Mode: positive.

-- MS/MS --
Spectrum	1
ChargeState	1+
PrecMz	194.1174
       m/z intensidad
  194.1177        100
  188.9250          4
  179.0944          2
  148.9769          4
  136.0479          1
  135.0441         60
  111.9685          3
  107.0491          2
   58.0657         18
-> [M]+ of C11H16NO2; best candidate, uncertain: (4-carboxyphenyl)methyl-trimethylazanium, C[N+](C)(C)Cc1ccc(C(=O)O)cc1. (p = 0.57). Eluted at 308 s.
Peak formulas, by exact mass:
  58.0657 C3H8N+
  135.0441 C8H7O2+ (loss of C3H9N)
  194.1177 precursor
Possible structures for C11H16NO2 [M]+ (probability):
  (4-carboxyphenyl)methyl-trimethylazanium, C[N+](C)(C)Cc1ccc(C(=O)O)cc1 (0.57)
  (3-carboxyphenyl)methyl-trimethylazanium, C[N+](C)(C)Cc1cccc(C(=O)O)c1 (0.06)
  something else (0.37)

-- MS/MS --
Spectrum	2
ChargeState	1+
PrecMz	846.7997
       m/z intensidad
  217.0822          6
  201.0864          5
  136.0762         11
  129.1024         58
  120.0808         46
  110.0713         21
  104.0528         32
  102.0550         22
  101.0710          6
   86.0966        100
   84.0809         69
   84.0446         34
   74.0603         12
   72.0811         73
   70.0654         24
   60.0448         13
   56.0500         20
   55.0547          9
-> Low-mass fragments fit 136.0762 C8H10NO+, 129.1024 C6H13N2O+, 120.0808 C8H10N+, 110.0713 C5H8N3+, 102.0550 C4H8NO2+, 101.0710 C4H9N2O+, 86.0966 C5H12N+, 84.0809 C5H10N+, 84.0446 C4H6NO+, 74.0603 C3H8NO+, 72.0811 C4H10N+, 70.0654 C4H8N+, 60.0448 C2H6NO+, 56.0500 C3H6N+, 55.0547 C4H7+. Formula: undetermined. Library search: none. Eluted at 309 s.

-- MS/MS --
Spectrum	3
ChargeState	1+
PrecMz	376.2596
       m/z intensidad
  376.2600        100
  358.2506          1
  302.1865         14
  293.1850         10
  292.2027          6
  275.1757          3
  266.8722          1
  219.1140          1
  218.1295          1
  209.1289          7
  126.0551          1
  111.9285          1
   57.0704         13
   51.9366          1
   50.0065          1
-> Likely CC(C)(C)C(=O)Nc1cc(NC(=O)C(C)(C)C)cc(NC(=O)C(C)(C)C)c1 (C21H33N3O3, [M+H]+). Class: Benzene and substituted derivatives. (p = 0.74). Eluted at 313 s.
Peak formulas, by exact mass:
  57.0704 C4H9+
  126.0551 C6H8NO2+
  209.1289 C11H17N2O2+
  218.1295 C12H16N3O+
  219.1140 C12H15N2O2+
  275.1757 C16H23N2O2+
  292.2027 C16H26N3O2+ (loss of C5H8O)
  302.1865 C17H24N3O2+ (loss of C4H10O)
  358.2506 C21H32N3O2+ (loss of H2O)
  376.2600 precursor
Possible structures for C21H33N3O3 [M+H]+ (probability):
  CC(C)(C)C(=O)Nc1cc(NC(=O)C(C)(C)C)cc(NC(=O)C(C)(C)C)c1 (0.74)
  something else (0.26)

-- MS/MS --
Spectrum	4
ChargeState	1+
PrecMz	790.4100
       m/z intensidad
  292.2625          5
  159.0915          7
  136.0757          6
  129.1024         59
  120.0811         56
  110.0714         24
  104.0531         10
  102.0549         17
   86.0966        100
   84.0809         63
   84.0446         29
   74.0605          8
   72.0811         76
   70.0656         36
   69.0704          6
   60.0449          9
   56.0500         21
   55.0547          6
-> Low-mass fragments fit 159.0915 C10H11N2+, 136.0757 C8H10NO+, 129.1024 C6H13N2O+, 120.0811 C8H10N+, 110.0714 C5H8N3+, 102.0549 C4H8NO2+, 86.0966 C5H12N+, 84.0809 C5H10N+, 84.0446 C4H6NO+, 74.0605 C3H8NO+, 72.0811 C4H10N+, 70.0656 C4H8N+, 69.0704 C5H9+, 60.0449 C2H6NO+, 56.0500 C3H6N+, 55.0547 C4H7+. Formula: undetermined. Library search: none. Eluted at 315 s.

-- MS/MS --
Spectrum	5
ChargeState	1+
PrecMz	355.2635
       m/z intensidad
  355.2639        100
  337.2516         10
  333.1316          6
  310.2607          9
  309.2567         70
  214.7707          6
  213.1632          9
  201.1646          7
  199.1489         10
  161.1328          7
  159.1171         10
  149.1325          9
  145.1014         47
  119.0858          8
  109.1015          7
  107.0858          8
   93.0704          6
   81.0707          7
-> [M+H-2H2O]+ of C24H38O4; best candidate, uncertain: 12-Ketolithocholic acid, CC(CCC(=O)O)C1CCC2C3CCC4CC(O)CCC4(C)C3CC(=O)C12C. Class: Steroids and steroid derivatives. (p = 0.68). Eluted at 318 s.
Peak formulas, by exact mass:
  81.0707 C6H9+
  93.0704 C7H9+
  107.0858 C8H11+
  109.1015 C8H13+
  119.0858 C9H11+
  145.1014 C11H13+
  149.1325 C11H17+
  159.1171 C12H15+
  161.1328 C12H17+
  199.1489 C15H19+
  201.1646 C15H21+
  213.1632 C16H21+
  337.2516 C24H33O+ (loss of H2O)
  355.2639 precursor
Possible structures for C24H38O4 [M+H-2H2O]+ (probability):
  12-Ketolithocholic acid, CC(CCC(=O)O)C1CCC2C3CCC4CC(O)CCC4(C)C3CC(=O)C12C (0.68)
  something else (0.32)

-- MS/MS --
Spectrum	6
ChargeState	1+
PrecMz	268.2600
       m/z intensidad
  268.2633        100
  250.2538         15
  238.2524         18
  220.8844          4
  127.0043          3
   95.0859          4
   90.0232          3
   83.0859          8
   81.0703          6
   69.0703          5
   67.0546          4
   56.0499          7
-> Low-mass fragments fit 67.0546 C5H7+, 56.0499 C3H6N+. Formula: undetermined. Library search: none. Eluted at 324 s.

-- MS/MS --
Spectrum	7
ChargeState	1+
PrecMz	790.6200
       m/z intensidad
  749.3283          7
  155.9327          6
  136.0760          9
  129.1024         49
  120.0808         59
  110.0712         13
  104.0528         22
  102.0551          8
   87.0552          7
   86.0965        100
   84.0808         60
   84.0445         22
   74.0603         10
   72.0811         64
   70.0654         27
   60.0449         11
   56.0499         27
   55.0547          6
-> Low-mass fragments fit 136.0760 C8H10NO+, 129.1024 C6H13N2O+, 120.0808 C8H10N+, 110.0712 C5H8N3+, 102.0551 C4H8NO2+, 87.0552 C3H7N2O+, 86.0965 C5H12N+, 84.0808 C5H10N+, 84.0445 C4H6NO+, 74.0603 C3H8NO+, 72.0811 C4H10N+, 70.0654 C4H8N+, 60.0449 C2H6NO+, 56.0499 C3H6N+, 55.0547 C4H7+. Formula: undetermined. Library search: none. Eluted at 326 s.

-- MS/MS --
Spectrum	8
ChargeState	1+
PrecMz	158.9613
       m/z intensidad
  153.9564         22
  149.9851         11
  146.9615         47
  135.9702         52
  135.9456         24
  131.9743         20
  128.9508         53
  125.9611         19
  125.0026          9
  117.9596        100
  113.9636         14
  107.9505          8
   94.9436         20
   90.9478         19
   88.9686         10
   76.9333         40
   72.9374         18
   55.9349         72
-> Likely inorganic or metal-containing ion. (p = 0.80). Eluted at 326 s.

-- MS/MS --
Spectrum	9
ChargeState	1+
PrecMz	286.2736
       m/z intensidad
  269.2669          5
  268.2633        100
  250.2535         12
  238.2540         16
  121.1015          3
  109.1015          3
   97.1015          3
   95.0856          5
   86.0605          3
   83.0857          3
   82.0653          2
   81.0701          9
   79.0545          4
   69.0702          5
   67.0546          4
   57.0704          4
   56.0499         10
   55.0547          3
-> C17H36NO2+; most likely C17H35NO2 as [M+H]+. No structure assigned. Class: Organooxygen compounds. (p = 0.97). Eluted at 327 s.
Peak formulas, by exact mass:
  56.0499 C3H6N+
  57.0704 C4H9+
  67.0546 C5H7+
  69.0702 C5H9+
  79.0545 C6H7+
  81.0701 C6H9+
  95.0856 C7H11+
  238.2540 C16H32N+ (loss of CH4O2)
  250.2535 C17H32N+ (loss of 2 H2O)
  268.2633 C17H34NO+ (loss of H2O)

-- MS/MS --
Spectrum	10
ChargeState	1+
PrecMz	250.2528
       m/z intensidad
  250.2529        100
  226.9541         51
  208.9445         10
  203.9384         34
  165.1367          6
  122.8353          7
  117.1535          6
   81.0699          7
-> Best ion formula, uncertain: C17H32N+. Another ion of the same compound would help confirm this. Eluted at 328 s.

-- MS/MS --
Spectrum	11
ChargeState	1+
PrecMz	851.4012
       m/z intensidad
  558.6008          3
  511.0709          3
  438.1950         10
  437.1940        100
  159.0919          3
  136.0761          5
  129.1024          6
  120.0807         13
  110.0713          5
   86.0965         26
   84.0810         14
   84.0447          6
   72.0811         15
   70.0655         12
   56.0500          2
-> Low-mass fragments fit 129.1024 C6H13N2O+, 120.0807 C8H10N+, 110.0713 C5H8N3+, 86.0965 C5H12N+, 84.0810 C5H10N+, 84.0447 C4H6NO+, 72.0811 C4H10N+, 70.0655 C4H8N+. Formula: undetermined. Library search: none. Eluted at 328 s.

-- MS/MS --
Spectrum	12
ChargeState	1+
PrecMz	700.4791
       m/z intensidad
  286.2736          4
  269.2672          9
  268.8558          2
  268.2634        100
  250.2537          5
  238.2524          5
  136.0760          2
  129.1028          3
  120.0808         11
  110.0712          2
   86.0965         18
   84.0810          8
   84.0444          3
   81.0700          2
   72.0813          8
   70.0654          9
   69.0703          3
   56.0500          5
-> Tentative formulas, best first: C41H66NO8+, score 0.68. The first would be C41H65NO8 as [M+H]+. Assuming C41H66NO8+: fragment formulas: 286.2736 C17H36NO2+, 268.2634 C17H34NO+, 250.2537 C17H32N+, 238.2524 C16H32N+, 120.0808 C8H10N+, 86.0965 C5H12N+, 84.0810 C5H10N+, 72.0813 C4H10N+, 70.0654 C4H8N+, 56.0500 C3H6N+. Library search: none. Eluted at 329 s.

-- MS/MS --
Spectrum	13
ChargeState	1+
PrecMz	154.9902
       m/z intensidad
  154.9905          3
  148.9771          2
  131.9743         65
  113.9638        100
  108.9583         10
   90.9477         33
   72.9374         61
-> Likely inorganic or metal-containing ion. (p = 0.80). Eluted at 338 s.

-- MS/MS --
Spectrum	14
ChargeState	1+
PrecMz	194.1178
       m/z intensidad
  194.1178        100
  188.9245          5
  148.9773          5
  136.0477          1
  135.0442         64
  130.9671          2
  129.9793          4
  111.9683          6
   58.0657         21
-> Ion formula C11H16NO2+; adduct and structure open. A better scan would help confirm this. (p = 0.97). Eluted at 339 s.
Peak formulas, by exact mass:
  58.0657 C3H8N+
  135.0442 C8H7O2+ (loss of C3H9N)
  194.1178 precursor
Possible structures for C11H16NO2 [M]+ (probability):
  (4-carboxyphenyl)methyl-trimethylazanium, C[N+](C)(C)Cc1ccc(C(=O)O)cc1 (0.47)
  something else (0.53)

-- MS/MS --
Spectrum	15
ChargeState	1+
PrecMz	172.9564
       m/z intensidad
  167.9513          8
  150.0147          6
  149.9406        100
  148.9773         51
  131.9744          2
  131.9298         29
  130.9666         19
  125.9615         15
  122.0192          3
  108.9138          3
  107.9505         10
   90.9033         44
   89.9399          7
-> Likely inorganic or metal-containing ion. (p = 0.80). Eluted at 339 s.

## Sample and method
Organism or sample type: Mus musculus
Acquired on: Q Exactive
Study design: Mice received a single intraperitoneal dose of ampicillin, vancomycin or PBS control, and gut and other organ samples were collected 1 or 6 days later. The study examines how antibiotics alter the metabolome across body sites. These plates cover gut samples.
Extract: methanol-water (1:1)
Method: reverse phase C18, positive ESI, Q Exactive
Data set: ABX 3D Mouse Plates 1-16
MassIVE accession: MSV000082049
